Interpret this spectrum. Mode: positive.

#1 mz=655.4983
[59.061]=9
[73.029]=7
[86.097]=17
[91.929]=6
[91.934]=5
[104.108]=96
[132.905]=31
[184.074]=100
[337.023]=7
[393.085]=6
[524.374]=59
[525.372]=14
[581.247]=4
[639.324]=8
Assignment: Tentative composition C33H72N2O8P+. Confidence 0.59. Observed at 296 s.
Chance of each structure for C33H68NO8P [M+NH4]+: CCCCCCCCCCCCCCCCCC(=O)OCC(COP(=O)([O-])OCC[N+](C)(C)C)OC(O)CCCCCC (in silico), p=0.13; none of these, p=0.87

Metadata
Organism: Homo sapiens
MS platform: Q-Exactive
Preparation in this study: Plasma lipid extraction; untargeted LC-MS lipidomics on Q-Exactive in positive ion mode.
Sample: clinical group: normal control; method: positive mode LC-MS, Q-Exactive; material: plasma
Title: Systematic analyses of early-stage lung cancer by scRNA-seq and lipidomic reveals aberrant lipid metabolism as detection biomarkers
